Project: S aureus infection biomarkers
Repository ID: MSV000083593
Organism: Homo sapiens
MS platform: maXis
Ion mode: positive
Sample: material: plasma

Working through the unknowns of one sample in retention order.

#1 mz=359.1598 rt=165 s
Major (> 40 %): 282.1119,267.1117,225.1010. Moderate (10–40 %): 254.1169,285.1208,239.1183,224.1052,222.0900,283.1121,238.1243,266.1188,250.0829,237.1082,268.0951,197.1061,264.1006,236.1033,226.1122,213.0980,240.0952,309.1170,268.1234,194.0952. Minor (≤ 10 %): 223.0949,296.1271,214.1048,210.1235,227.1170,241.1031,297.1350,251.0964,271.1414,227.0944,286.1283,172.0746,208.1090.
Ion formula probably C19H23N2O5+. Confidence 0.54.
Peak formulas, by exact mass: 172.0746 = C11H10NO+ loss of C8H13NO4 | 194.0952 = C14H12N+ loss of C5H11NO5 | 197.1061 = C13H13N2+ loss of C6H10O5 | 214.1048 = C10H16NO4+ loss of C9H7NO | 222.0900 = C15H12NO+ loss of C4H11NO4 | 224.1052 = C15H14NO+ loss of C4H9NO4 | 225.1010 = C14H13N2O+ loss of C5H10O4 | 227.1170 = C14H15N2O+ loss of C5H8O4 | 238.1243 = C16H16NO+ loss of C3H7NO4 | 239.1183 = C15H15N2O+ loss of C4H8O4 | 254.1169 = C16H16NO2+ loss of C3H7NO3 | 264.1006 = C17H14NO2+ loss of C2H9NO3 | 266.1188 = C17H16NO2+ loss of C2H7NO3 | 267.1117 = C16H15N2O2+ loss of C3H8O3 | 268.0951 = C16H14NO3+ loss of C3H9NO2 | 271.1414 = C16H19N2O2+ loss of C3H4O3 | 282.1119 = C17H16NO3+ loss of C2H7NO2 | 285.1208 = C16H17N2O3+ loss of C3H6O2 | 296.1271 = C18H18NO3+ loss of CH5NO2

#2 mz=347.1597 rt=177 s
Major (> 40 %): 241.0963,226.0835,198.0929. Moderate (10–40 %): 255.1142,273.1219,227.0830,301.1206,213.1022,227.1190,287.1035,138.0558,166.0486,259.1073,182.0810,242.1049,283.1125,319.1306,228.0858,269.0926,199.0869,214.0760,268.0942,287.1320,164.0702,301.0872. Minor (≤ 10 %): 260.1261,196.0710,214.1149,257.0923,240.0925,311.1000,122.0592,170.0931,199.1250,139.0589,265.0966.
C18H23N2O5+; most likely C18H22N2O5 as [M+H]+. No structure assigned. A better scan would help confirm this. Confidence 0.89.
Peak formulas, by exact mass: 122.0592 = C7H8NO+ | 138.0558 = C7H8NO2+ | 164.0702 = C9H10NO2+ loss of C9H13NO3 | 166.0486 = C8H8NO3+ loss of C10H15NO2 | 182.0810 = C9H12NO3+ loss of C9H11NO2 | 198.0929 = C13H12NO+ loss of C5H11NO4 | 199.0869 = C12H11N2O+ loss of C6H12O4 | 213.1022 = C13H13N2O+ loss of C5H10O4 | 227.0830 = C13H11N2O2+ loss of C5H12O3 | 227.1190 = C14H15N2O+ loss of C4H8O4 | 228.0858 = C10H14NO5+ loss of C8H9N | 241.0963 = C14H13N2O2+ loss of C4H10O3 | 255.1142 = C15H15N2O2+ loss of C3H8O3 | 257.0923 = C14H13N2O3+ loss of C4H10O2 | 259.1073 = C14H15N2O3+ loss of C4H8O2 | 260.1261 = C15H18NO3+ loss of C3H5NO2 | 265.0966 = C16H13N2O2+ loss of C2H10O3 | 268.0942 = C16H14NO3+ loss of C2H9NO2 | 269.0926 = C15H13N2O3+ loss of C3H10O2 | 273.1219 = C15H17N2O3+ loss of C3H6O2 | 287.1035 = C15H15N2O4+ loss of C3H8O | 301.1206 = C16H17N2O4+ loss of C2H6O | 319.1306 = C16H19N2O5+ loss of C2H4

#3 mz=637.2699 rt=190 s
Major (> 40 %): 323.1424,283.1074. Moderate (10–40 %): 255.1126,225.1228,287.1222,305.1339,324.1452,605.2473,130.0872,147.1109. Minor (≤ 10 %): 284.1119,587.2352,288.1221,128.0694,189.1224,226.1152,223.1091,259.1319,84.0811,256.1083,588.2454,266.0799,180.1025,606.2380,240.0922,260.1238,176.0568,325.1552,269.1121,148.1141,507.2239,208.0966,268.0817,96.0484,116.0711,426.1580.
Small ions: 147.1109 C6H15N2O2+, 84.0811 C5H10N+. Formula: undetermined. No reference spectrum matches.

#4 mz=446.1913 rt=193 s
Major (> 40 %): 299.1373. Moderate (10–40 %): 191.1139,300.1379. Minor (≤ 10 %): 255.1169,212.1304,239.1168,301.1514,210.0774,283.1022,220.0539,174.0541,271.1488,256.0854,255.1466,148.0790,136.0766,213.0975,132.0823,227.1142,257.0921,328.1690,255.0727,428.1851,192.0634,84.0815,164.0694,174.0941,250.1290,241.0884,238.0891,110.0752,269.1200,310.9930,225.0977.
Ranked ion formulas (unconfirmed): C22H28N3O7+ (score 0.11, explains 96%). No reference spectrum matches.

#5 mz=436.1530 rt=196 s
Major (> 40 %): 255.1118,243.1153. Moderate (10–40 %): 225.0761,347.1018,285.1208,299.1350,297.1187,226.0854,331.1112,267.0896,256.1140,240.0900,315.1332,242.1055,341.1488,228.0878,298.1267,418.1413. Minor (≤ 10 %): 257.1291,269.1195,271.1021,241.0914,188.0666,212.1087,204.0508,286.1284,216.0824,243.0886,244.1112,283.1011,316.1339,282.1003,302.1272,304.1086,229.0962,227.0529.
Losses from the precursor: H2O to 418.1413. Ranked ion formulas (unconfirmed): C21H27NO7P+ (score 0.55, explains 100%); C20H26N3O6S+ (score 0.29, explains 100%). Top candidate: [M+H]+ of C21H26NO7P. Under C21H27NO7P+: assigned ions: 418.1413 C21H25NO6P+, 347.1018 C18H20O5P+, 331.1112 C18H20O4P+, 315.1332 C15H24O5P+, 304.1086 C16H19NO3P+, 255.1118 C13H20O3P+, 229.0962 C11H18O3P+, 216.0824 C16H10N+, 212.1087 C14H14NO+, 188.0666 C4H15NO5P+. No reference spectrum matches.

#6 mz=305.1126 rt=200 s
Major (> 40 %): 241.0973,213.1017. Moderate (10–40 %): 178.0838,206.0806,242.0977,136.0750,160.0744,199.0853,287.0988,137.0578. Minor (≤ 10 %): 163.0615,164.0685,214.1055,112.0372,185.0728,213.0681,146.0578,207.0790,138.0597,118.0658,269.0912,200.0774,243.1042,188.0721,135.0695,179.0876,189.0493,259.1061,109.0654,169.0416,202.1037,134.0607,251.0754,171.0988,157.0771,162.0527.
Losses from the precursor: H2O to 287.0988, CH2O2 + H2O to 241.0973. Formula: undetermined. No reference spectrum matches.

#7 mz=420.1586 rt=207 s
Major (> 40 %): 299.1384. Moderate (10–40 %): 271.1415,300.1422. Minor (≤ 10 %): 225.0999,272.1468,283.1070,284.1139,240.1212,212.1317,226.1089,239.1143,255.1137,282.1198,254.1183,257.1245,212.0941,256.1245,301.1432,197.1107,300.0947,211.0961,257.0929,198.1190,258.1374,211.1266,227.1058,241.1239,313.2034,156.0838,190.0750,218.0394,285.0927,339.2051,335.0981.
C20H26N3O5S+; most likely C20H25N3O5S as [M+H]+. No structure assigned. Confidence 0.75.
Peak formulas, by exact mass: 225.0999 = C14H13N2O+ loss of C6H13NO4S | 240.1212 = C12H18NO4+ loss of C8H8N2OS | 271.1415 = C16H19N2O2+ loss of C4H7NO3S

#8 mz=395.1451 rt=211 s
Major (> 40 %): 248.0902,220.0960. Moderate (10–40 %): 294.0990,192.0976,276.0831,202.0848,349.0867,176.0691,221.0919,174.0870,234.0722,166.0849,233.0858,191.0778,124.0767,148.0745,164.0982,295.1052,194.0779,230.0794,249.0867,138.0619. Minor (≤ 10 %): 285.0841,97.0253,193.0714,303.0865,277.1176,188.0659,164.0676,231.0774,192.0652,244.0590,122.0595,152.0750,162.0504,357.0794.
Losses from the precursor: C6H10O4 to 249.0867. Ranked ion formulas (unconfirmed): C18H23N2O8+ (score 0.28, explains 93%). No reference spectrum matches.

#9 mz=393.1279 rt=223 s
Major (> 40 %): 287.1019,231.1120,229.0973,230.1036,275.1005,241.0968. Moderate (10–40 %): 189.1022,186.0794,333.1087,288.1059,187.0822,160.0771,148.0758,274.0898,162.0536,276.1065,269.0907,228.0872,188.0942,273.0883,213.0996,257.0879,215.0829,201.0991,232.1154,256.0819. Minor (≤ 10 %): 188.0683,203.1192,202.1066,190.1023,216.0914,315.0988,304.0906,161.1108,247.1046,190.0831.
Probably not a sample metabolite as such: calcium adduct ion, CaC14H27NO9+. Confidence 0.55.

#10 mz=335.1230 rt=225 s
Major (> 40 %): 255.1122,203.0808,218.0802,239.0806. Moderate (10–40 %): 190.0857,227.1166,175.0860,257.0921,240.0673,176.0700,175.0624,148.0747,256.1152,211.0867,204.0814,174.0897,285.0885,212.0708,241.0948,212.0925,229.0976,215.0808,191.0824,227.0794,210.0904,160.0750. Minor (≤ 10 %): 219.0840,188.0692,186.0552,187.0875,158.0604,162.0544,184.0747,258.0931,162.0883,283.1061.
Probably not a sample metabolite as such: calcium adduct ion, CaC12H25NO7+. Confidence 0.61.

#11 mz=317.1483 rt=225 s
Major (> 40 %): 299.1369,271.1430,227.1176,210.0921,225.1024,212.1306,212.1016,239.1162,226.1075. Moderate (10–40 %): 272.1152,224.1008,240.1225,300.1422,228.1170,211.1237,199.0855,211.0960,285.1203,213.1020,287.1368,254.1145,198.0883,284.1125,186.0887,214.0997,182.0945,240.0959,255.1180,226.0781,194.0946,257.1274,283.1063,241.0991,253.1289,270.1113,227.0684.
C17H21N2O4+; most likely C17H20N2O4 as [M+H]+. No structure assigned. Confidence 0.82.
Peak formulas, by exact mass: 182.0945 = C13H12N+ loss of C4H9NO4 | 194.0946 = C14H12N+ loss of C3H9NO4 | 199.0855 = C12H11N2O+ loss of C5H10O3 | 210.0921 = C14H12NO+ loss of C3H9NO3 | 211.1237 = C14H15N2+ loss of C3H6O4 | 213.1020 = C13H13N2O+ loss of C4H8O3 | 225.1024 = C14H13N2O+ loss of C3H8O3 | 226.1075 = C11H16NO4+ loss of C6H5N | 227.0684 = C14H11O3+ loss of C3H10N2O | 227.1176 = C14H15N2O+ loss of C3H6O3 | 239.1162 = C15H15N2O+ loss of C2H6O3 | 240.1225 = C12H18NO4+ loss of C5H3N | 241.0991 = C14H13N2O2+ loss of C3H8O2 | 254.1145 = C16H16NO2+ loss of CH5NO2 | 257.1274 = C15H17N2O2+ loss of C2H4O2 | 270.1113 = C16H16NO3+ loss of CH5NO | 271.1430 = C16H19N2O2+ loss of CH2O2 | 283.1063 = C16H15N2O3+ loss of CH6O | 285.1203 = C16H17N2O3+ loss of CH4O | 287.1368 = C16H19N2O3+ loss of CH2O | 299.1369 = C17H19N2O3+ loss of H2O

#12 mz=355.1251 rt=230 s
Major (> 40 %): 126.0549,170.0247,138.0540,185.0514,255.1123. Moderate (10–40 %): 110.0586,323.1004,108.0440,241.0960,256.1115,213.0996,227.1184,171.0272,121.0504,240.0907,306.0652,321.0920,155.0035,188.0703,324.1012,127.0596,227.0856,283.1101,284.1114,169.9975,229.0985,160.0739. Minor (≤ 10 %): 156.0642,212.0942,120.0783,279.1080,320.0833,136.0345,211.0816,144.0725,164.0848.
Ion formula probably C17H20N2NaO5+. This ion alone may not settle the call. Confidence 0.57.
Peak formulas, by exact mass: 108.0440 = C6H6NO+ | 120.0783 = C6H11NNa+ | 121.0504 = C4H9O4+ | 126.0549 = C6H8NO2+ | 185.0514 = C5H10N2NaO4+ loss of C12H10O | 188.0703 = C11H10NO2+ loss of C6H10NNaO3 | 211.0816 = C11H12N2NaO+ loss of C6H8O4 | 227.0856 = C9H16NaO5+ loss of C8H4N2 | 227.1184 = C14H15N2O+ loss of C3H5NaO4 | 279.1080 = C15H16N2NaO2+ loss of C2H4O3 | 283.1101 = C16H15N2O3+ loss of CH5NaO2 | 323.1004 = C16H16N2NaO4+ loss of CH4O

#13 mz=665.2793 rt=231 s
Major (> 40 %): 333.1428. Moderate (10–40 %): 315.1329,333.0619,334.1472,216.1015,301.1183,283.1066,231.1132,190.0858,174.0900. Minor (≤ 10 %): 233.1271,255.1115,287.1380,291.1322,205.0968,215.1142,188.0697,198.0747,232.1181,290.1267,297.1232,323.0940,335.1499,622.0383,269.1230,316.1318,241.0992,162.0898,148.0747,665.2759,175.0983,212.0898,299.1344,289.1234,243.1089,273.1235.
The ion at 333.1428 would be the monomer if this is a proton-bound dimer. Ranked ion formulas (unconfirmed): C28H45N2O16+ (score 0.09, explains 100%). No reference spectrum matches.

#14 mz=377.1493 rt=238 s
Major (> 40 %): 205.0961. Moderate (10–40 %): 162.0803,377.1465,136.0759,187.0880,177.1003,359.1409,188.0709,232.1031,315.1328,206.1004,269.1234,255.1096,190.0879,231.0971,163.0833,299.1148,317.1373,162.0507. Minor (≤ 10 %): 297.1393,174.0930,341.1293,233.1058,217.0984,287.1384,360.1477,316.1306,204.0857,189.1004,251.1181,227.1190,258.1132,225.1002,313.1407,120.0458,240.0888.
Ranked ion formulas (unconfirmed): C14H25N4O6S+ (score 0.14, explains 100%). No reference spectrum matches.

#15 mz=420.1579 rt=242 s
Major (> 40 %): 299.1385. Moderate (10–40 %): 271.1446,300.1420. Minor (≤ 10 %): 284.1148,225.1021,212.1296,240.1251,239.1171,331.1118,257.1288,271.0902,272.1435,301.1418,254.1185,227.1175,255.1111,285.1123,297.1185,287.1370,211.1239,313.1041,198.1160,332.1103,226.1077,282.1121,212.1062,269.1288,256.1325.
C20H26N3O5S+; most likely C20H25N3O5S as [M+H]+. No structure assigned. Confidence 0.76.

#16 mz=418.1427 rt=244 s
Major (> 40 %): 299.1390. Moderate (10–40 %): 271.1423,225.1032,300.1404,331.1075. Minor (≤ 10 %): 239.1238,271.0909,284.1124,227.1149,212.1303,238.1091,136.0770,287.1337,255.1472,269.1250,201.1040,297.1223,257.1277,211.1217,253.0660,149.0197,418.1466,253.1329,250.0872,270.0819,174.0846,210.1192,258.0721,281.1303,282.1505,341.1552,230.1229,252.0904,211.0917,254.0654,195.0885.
Ranked ion formulas (unconfirmed): C20H24N3O5S+ (score 0.35, explains 100%). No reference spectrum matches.
